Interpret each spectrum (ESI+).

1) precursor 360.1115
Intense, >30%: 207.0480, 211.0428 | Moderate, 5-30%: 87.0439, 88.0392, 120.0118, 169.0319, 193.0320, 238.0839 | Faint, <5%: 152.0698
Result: Likely calcium adduct ion: CaC17H22NO5+. (p = 0.52). RT = 3.2 min

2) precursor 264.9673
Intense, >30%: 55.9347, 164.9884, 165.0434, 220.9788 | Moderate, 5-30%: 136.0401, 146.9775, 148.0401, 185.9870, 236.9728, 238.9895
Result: Neutral losses: CO to 236.9728. RT = 3.2 min

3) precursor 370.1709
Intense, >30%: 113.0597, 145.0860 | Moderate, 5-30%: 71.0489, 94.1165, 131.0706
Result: Ion C14H28NO10+, likely [M+NH4]+ of C14H24O10; structure open. This scan alone may not settle the call. (p = 0.89). RT = 3.4 min.
Peak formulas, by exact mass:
  71.0489 C4H7O+
  113.0597 C6H9O2+
  131.0706 C6H11O3+
  145.0860 C7H13O3+

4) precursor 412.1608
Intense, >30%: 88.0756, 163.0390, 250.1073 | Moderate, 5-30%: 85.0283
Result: Tentative composition C19H26NO9+. (p = 0.70). RT = 3.2 min.
Peak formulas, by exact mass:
  85.0283 C4H5O2+
  88.0756 C4H10NO+
  163.0390 C9H7O3+
  250.1073 C13H16NO4+

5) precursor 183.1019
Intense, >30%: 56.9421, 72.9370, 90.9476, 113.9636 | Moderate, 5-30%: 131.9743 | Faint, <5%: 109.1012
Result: Ion C10H15O3+, likely [M+H]+ of C10H14O3; structure open. Much of the strong signal is not assigned to this ion. RT = 3.5 min

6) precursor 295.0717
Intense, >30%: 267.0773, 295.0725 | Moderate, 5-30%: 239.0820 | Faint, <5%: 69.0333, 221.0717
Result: Ion C16H11N2O4+, likely [M+H]+ of C16H10N2O4; structure open. RT = 3.2 min

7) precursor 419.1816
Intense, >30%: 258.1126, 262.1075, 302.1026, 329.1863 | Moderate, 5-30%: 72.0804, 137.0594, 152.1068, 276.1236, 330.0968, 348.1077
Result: Tentative composition C21H27N2O7+. (p = 0.81). RT = 3.4 min.
Peak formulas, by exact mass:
  72.0804 C4H10N+
  137.0594 C8H9O2+
  152.1068 C9H14NO+
  258.1126 C15H16NO3+
  262.1075 C14H16NO4+
  276.1236 C15H18NO4+
  302.1026 C16H16NO5+
  329.1863 C19H25N2O3+ loss of C2H2O4
  330.0968 C17H16NO6+ loss of C4H11NO
  348.1077 C17H18NO7+ loss of C4H9N

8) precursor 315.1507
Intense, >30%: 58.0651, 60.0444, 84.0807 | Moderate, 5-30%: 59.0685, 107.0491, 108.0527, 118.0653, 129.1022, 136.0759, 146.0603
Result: Ranked ion formulas (unconfirmed): C21H19N2O+, score 0.20; C18H20FN2O2+, score 0.10. Low-mass fragments fit 136.0759 C8H10NO+, 129.1022 C6H13N2O+, 118.0653 C8H8N+, 107.0491 C7H7O+, 84.0807 C5H10N+, 60.0444 C2H6NO+, 58.0651 C3H8N+. Possible markers: 84.0807 (lysine or pipecolate immonium). RT = 3.5 min

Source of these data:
Sample origin: Piper
Acquired on: Orbitrap ID-X
Preparation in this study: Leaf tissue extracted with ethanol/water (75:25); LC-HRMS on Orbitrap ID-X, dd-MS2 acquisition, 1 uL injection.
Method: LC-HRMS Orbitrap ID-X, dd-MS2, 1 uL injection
Material: leaf
Extract: ethanol/water 75:25
Data set: Piper Plants LC-HRMS Screening
Keywords: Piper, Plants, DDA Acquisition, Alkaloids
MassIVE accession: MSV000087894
